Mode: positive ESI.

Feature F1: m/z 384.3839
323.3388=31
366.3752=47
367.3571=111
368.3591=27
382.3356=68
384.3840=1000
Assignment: C24H50NO2+; most likely C24H49NO2 as [M+H]+. No structure assigned. It comes off at 11.6 min.
Chance of each structure for C24H49NO2 [M+H]+: NAE 22:0, CCCCCCCCCCCCCCCCCCCCCC(=O)NCCO: 0.36 | not listed: 0.64
Fragment ions: 366.3752 C24H48NO+ | 367.3571 C24H47O2+ | 384.3840 precursor

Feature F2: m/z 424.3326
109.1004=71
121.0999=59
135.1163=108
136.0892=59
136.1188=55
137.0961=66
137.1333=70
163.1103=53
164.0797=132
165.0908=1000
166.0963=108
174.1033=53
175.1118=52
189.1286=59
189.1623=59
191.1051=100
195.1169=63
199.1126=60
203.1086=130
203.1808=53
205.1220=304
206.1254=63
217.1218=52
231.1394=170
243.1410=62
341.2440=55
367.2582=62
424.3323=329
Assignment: By mass alone: 137.1333 C10H17+, 135.1163 C10H15+, 109.1004 C8H13+. No formula scored well. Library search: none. It comes off at 11.6 min.

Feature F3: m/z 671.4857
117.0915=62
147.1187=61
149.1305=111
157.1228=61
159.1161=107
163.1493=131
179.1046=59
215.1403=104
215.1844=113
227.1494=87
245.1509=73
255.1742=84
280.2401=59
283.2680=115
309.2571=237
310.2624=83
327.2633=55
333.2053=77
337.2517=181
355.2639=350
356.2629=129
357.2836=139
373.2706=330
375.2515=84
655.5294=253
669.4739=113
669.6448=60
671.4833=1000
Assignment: By mass alone: 159.1161 C12H15+, 157.1228 C9H17O2+, 117.0915 C6H13O2+. No formula scored well. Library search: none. It comes off at 11.7 min.

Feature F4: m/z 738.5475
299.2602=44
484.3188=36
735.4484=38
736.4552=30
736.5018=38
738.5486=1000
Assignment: Ion formula probably C40H77NNaO9+. A better scan would help confirm this. It comes off at 11.7 min.

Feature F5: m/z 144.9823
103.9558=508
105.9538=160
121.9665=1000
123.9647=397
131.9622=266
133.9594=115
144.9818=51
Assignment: Likely inorganic or metal-containing ion. It comes off at 12.0 min.

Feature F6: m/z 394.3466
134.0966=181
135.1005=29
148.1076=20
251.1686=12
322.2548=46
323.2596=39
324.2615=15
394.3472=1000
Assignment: Likely DODPA, CC(C)(C)CC(C)(C)c1ccc(Nc2ccc(C(C)(C)CC(C)(C)C)cc2)cc1 (C28H43N, [M+H]+). It comes off at 12.1 min.
Chance of each structure for C28H43N [M+H]+: DODPA, CC(C)(C)CC(C)(C)c1ccc(Nc2ccc(C(C)(C)CC(C)(C)C)cc2)cc1: 0.71 | CCCCCC(C)(C)c1ccc(Nc2ccc(C(C)(C)CCCCC)cc2)cc1: 0.12 | CCC(C)(C)C(C)(C)c1ccc(Nc2ccc(C(C)(C)C(C)(C)CC)cc2)cc1: 0.04 | not listed: 0.13
Fragment ions: 134.0966 C9H12N+ | 322.2548 C23H32N+ (piece *C(C)(C)c1ccc(Nc2ccc(C(C)(C)CC(C)(C)C)cc2)cc1) | 323.2596 C23H33N+• | 394.3472 precursor

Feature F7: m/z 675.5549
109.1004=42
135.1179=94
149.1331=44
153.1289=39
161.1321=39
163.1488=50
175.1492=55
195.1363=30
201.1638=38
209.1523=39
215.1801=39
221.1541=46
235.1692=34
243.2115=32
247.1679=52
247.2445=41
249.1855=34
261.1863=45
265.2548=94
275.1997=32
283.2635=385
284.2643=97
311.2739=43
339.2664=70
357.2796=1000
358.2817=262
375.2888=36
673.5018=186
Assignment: C42H75O6+; most likely C42H74O6 as [M+H]+. No structure assigned. Likely class: Steroids and steroid derivatives. It comes off at 12.1 min.
Chance of each structure for C42H74O6 [M+H]+: CCCCCCC(O)CCCCCCCCCCC(=O)OC1CCC2(C)C(CCC3C2CC(O)C2(C)C(C(C)CCC(=O)O)CCC32)C1 (in silico): 0.08 | CCCCCCC(O)CCCCCCCCCCC(=O)OC1CCC2(C)C(C1)CC(O)C1C2CCC2(C)C(C(C)CCC(=O)O)CCC12 (in silico): 0.06 | not listed: 0.86
Fragment ions: 109.1004 C8H13+ | 149.1331 C11H17+ | 163.1488 C12H19+ | 175.1492 C13H19+ | 221.1541 C14H21O2+ | 247.1679 C16H23O2+ | 261.1863 C17H25O2+ | 283.2635 C18H35O2+ | 311.2739 C23H35+ | 339.2664 C24H35O+ | 357.2796 C24H37O2+

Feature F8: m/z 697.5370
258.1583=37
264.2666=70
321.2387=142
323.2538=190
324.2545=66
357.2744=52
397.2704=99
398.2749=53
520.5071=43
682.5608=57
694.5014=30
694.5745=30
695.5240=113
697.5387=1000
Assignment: C42H74NaO6+; most likely C42H74O6 as [M+Na]+. No structure assigned. It comes off at 12.1 min.
Chance of each structure for C42H74O6 [M+Na]+: CCCCCCC(O)CCCCCCCCCCC(=O)OC1CCC2(C)C(CCC3C2CC(O)C2(C)C(C(C)CCC(=O)O)CCC32)C1 (in silico): 0.14 | CCCCCCC(O)CCCCCCCCCCC(=O)OC1CCC2(C)C(C1)CC(O)C1C2CCC2(C)C(C(C)CCC(=O)O)CCC12 (in silico): 0.04 | not listed: 0.82
Fragment ions: 258.1583 C15H23NaO2+• | 321.2387 C18H34NaO3+ | 323.2538 C18H36NaO3+ | 357.2744 C22H38NaO2+ | 397.2704 C24H38NaO3+ | 697.5387 precursor

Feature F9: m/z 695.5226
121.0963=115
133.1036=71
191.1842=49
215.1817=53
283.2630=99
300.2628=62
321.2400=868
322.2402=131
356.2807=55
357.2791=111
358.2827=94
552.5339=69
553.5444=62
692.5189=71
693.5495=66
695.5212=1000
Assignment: [M+Na]+ of C42H72O6; a weak lead is CCCCCCCCC=CCCCCCCCC(=O)OC1CCC2(C)C(C1)CC(O)C1C2CC(O)C2(C)C(C(C)CCC(=O)O)CCC12 or something close to it. Another ion of the same compound would help confirm this. It comes off at 12.1 min.
Fragment ions: 283.2630 C18H35O2+ | 321.2400 C18H34NaO3+ | 357.2791 C24H37O2+ | 695.5212 precursor

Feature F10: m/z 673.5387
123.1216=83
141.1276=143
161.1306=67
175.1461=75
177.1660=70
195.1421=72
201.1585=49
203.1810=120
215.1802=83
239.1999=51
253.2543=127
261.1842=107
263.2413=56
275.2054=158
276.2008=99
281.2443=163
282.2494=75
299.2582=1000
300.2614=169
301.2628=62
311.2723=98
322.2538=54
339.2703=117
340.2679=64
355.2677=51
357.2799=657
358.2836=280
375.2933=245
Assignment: Ion formula probably C42H73O6+. Another ion of the same compound would help confirm this. It comes off at 12.2 min.
Fragment ions: 141.1276 C9H17O+ | 215.1802 C16H23+ | 239.1999 C15H27O2+ | 261.1842 C17H25O2+ | 299.2582 C18H35O3+ | 311.2723 C23H35+ | 339.2703 C24H35O+ | 357.2799 C24H37O2+

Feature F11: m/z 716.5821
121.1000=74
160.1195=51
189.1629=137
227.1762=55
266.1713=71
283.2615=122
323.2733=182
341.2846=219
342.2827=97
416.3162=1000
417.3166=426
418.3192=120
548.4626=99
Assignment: C44H78NO6+; most likely C44H77NO6 as [M+H]+. No structure assigned. It comes off at 12.2 min.
Chance of each structure for C44H77NO6 [M+H]+: CCCCCCC(O)CCCCCCCCCCC(=O)OC1CCC2(C)C(CCC3C2CCC2(C)C(C(C)CCC(=O)NCC(=O)O)CCC32)C1 (in silico): 0.17 | not listed: 0.83
Fragment ions: 189.1629 C14H21+ | 283.2615 C18H35O2+ | 323.2733 C24H35+ | 341.2846 C24H37O+ | 416.3162 C26H42NO3+

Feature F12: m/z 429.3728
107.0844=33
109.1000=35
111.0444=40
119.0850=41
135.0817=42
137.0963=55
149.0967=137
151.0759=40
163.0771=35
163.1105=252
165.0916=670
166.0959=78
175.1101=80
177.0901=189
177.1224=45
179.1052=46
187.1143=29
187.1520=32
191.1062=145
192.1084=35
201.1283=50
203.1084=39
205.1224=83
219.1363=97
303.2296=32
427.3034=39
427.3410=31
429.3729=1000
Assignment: C29H49O2+; most likely C29H48O2 as [M+H]+. No structure assigned. It comes off at 12.2 min.
Chance of each structure for C29H48O2 [M+H]+: C=C(C)CCCC(C)CCCC(C)CCCC1(C)CCc2c(C)c(O)c(C)c(C)c2O1: 0.30 | C=C(C)C(CCC(C)CCCC(C)C)CCC1(C)CCc2c(C)c(O)c(C)c(C)c2O1: 0.03 | not listed: 0.67
Fragment ions: 111.0444 C6H7O2+ | 119.0850 C9H11+ | 137.0963 C9H13O+ | 149.0967 C10H13O+ | 151.0759 C9H11O2+ | 165.0916 C10H13O2+ | 177.0901 C11H13O2+ | 191.1062 C12H15O2+ | 201.1283 C14H17O+ | 205.1224 C13H17O2+ | 429.3729 precursor

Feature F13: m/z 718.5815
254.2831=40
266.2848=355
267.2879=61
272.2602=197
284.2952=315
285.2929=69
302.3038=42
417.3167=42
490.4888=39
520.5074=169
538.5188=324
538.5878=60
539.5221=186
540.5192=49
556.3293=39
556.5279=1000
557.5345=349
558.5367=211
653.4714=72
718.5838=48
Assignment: A weak lead: HexCer 34:0;O3, C40H79NO9, [M+H]+. It comes off at 12.2 min.
Fragment ions: 254.2831 C17H36N+ | 266.2848 C18H36N+ | 284.2952 C18H38NO+ | 302.3038 C18H40NO2+ | 520.5074 C34H66NO2+ | 538.5188 C34H68NO3+ | 539.5221 C38H67O+ | 556.5279 C34H70NO4+ | 558.5367 C38H70O2+• | 718.5838 precursor

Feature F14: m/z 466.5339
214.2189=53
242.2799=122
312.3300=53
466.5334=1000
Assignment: Ion formula probably C32H68N+. It comes off at 12.3 min.

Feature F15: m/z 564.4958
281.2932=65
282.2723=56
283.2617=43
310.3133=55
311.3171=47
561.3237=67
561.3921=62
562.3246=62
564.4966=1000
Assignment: Ion formula C33H67NNaO4+; adduct and structure open. Another ion of the same compound would help confirm this. It comes off at 12.3 min.

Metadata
Source: Homo sapiens
Acquired on: maXis
Study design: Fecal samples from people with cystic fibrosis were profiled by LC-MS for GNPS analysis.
Sample: material: feces; clinical group: cystic fibrosis
Dataset: CF Fecal study
